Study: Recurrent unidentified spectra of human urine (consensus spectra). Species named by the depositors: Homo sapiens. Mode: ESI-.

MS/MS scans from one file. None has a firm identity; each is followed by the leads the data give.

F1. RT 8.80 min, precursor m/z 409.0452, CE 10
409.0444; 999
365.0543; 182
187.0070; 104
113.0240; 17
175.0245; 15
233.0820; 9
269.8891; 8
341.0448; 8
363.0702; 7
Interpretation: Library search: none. Ranked ion formulas (unconfirmed): C17H14ClN2O8- (score 0.11, explains 88%). Mass differences fit CO2 to 365.0543. By mass alone: 113.0240 C5H5O3-.

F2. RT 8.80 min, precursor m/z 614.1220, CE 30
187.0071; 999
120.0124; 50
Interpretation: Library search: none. Ranked ion formulas (unconfirmed): C22H32NO15S2- (score 0.34, explains 100%); C25H28NO15S- (score 0.13, explains 95%).

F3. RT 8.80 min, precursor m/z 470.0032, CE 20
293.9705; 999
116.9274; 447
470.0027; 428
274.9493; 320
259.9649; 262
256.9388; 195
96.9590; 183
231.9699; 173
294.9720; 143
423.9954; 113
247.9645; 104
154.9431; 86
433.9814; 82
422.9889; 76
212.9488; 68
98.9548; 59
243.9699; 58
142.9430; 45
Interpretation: Likely inorganic or metal-containing ion.

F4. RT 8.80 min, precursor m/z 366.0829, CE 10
366.0824; 999 = C16H16NO9- (precursor)
160.0397; 16 = C9H6NO2-
204.0299; 6 = C10H6NO4-
Interpretation: C16H16NO9-; most likely C16H17NO9 as [M-H]-. No structure assigned.
Structure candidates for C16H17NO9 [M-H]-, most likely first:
- Xanthurenate-8-O-glucoside, O=C(O)c1cc(O)c2cccc(OC3OC(CO)C(O)C(O)C3O)c2n1: 0.10
- Zeanoside B, O=C(O)c1cc(=O)[nH]c2c(OC3OC(CO)C(O)C(O)C3O)cccc12: 0.07
- O=C(O)c1cc(OC2OC(CO)C(O)C(O)C2O)c2cccc(O)c2n1: 0.05
- not listed: 0.78

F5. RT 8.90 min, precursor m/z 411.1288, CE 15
118.0509; 999 = C4H8NO3- (piece *NC(C(=O)O)C(C)O)
144.0302; 514 = C5H6NO4- (piece *C(=O)NC(C(=O)O)C(C)O)
411.1272; 101 = C15H19N6O8- (precursor)
100.0039; 80 = C3H2NO3-
Interpretation: [M-H]- of C15H20N6O8, probably N6-Threonylcarbamoyladenosine, CC(O)C(NC(=O)Nc1ncnc2c1ncn2C1OC(CO)C(O)C1O)C(=O)O.
Structure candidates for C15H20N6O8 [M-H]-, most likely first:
- N6-Threonylcarbamoyladenosine, CC(O)C(NC(=O)Nc1ncnc2c1ncn2C1OC(CO)C(O)C1O)C(=O)O: 0.85
- not listed: 0.15

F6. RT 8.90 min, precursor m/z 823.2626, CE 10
411.1264; 999
412.1293; 66
144.0293; 45 = C5H6NO4-
Interpretation: Tentative composition C30H39N12O16-. This ion alone may not settle the call.

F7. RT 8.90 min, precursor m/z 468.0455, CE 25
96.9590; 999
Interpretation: Likely inorganic or metal-containing ion.

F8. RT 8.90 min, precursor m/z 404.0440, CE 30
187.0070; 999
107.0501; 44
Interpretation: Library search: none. Ranked ion formulas (unconfirmed): C19H15FNO4S2- (score 0.15, explains 100%).

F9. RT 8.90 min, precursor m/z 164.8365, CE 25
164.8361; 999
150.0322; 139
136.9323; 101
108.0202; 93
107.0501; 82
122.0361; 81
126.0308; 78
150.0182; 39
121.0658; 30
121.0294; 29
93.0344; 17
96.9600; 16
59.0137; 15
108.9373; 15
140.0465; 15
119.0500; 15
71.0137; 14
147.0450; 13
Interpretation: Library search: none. No formula scored well.

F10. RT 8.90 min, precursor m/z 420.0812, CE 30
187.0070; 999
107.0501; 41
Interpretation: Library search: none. No formula scored well.

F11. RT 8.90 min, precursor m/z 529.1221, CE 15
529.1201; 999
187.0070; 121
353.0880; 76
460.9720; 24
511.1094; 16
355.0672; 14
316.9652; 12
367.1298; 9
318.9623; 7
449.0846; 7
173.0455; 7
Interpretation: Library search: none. No formula scored well. Mass differences fit H2O to 511.1094, C6H8O6 to 353.0880.

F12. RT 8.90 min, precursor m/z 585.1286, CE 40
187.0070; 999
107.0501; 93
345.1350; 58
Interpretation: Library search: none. Ranked ion formulas (unconfirmed): C25H29O14S- (score 0.69, explains 100%). The first would be C25H30O14S as [M-H]-. Under C25H29O14S-: fragments: 187.0070 C7H7O4S-, 107.0501 C7H7O-.

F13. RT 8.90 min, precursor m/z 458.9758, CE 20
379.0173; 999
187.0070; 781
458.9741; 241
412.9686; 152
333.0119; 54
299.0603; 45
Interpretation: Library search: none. No formula scored well. Mass differences fit CH2O2 to 412.9686, SO3 to 379.0173.

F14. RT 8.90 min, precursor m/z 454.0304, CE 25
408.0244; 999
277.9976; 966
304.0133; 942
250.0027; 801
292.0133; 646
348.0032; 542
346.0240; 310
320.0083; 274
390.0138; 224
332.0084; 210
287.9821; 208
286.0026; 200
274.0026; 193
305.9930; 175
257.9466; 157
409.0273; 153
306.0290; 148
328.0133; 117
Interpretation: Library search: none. Ranked ion formulas (unconfirmed): C14H16NO14S- (score 0.20, explains 97%). Mass differences fit CH2O2 to 408.0244, CH2O2 + H2O to 390.0138, C6H8O6 to 277.9976.

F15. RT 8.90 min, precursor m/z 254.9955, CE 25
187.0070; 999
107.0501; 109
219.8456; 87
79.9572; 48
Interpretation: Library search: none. Ranked ion formulas (unconfirmed): C10H7O6S- (score 0.51, explains 86%). The first would be C10H8O6S as [M-H]-.

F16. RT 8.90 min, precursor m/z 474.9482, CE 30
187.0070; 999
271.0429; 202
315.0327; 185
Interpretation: Ion formula C16H11O11S3-; adduct and structure open.

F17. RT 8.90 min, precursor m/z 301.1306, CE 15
301.1295; 999 = C14H21O7- (precursor)
257.1397; 294 = C13H21O5-
160.0264; 197
239.1291; 105 = C13H19O4-
134.0471; 87
187.0071; 76
221.1184; 51 = C13H17O3-
197.0820; 42 = C10H13O4-
144.0302; 31
129.0556; 31 = C6H9O3-
177.1285; 27 = C12H17O-
283.1186; 18 = C14H19O6-
257.0409; 17
179.0714; 14 = C10H11O3-
189.0029; 14 = C6H5O7-
221.0457; 13 = C11H9O5-
85.0293; 12 = C4H5O2-
Interpretation: Tentative composition C14H21O7-.

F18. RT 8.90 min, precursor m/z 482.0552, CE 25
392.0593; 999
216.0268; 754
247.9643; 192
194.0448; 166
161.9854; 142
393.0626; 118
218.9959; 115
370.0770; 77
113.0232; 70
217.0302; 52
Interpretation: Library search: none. Ranked ion formulas (unconfirmed): C23H16NO9S- (score 0.12, explains 82%).

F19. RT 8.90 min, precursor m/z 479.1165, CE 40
160.0264; 999
187.0071; 535
134.0471; 396
118.0509; 394 = C4H8NO3-
301.0669; 284
144.0302; 251
100.0039; 177 = C3H2NO3-
239.0302; 115
107.0501; 91 = C7H7O-
188.0106; 85
257.0405; 82
189.0028; 65
186.0385; 58
74.0245; 40 = C2H4NO2-
Interpretation: Tentative composition C16H20N6NaO10-. This ion alone may not settle the call.

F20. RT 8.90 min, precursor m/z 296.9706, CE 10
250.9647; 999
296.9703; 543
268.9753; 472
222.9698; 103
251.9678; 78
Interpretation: Likely inorganic or metal-containing ion.

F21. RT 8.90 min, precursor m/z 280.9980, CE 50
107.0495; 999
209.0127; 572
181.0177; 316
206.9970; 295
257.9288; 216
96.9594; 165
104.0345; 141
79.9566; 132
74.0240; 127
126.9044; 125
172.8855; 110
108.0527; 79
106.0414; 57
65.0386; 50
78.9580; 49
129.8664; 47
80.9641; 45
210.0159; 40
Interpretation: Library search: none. Ranked ion formulas (unconfirmed): C8H9O9S- (score 0.45, explains 58%). Mass differences fit C2H2O3 to 206.9970. By mass alone: 74.0240 C2H4NO2-.

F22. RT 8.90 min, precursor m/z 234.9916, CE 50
140.0109; 999 = C6H4O4-•
79.9568; 142
107.0496; 76
141.0143; 56
80.9646; 52 = HO3S-
137.9952; 45
139.0033; 43
Interpretation: Tentative composition C7H7O7S-.

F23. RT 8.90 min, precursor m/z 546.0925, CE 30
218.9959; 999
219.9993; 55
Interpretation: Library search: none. Ranked ion formulas (unconfirmed): C21H24NO14S- (score 0.53, explains 88%); C16H26N3O14P2- (score 0.08, explains 88%). The first would be C21H25NO14S as [M-H]-.

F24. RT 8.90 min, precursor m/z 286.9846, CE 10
218.9966; 999 = C7H7O6S-
220.0000; 65
286.9844; 55 = C8H8NaO8S- (precursor)
Interpretation: C8H8NaO8S-; most likely C7H8O6S as [M-H+HCOONa]-. No structure assigned. This ion alone may not settle the call.

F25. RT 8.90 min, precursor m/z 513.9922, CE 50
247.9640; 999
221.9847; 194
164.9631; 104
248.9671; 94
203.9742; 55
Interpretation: Likely inorganic or metal-containing ion. This scan alone may not settle the call.
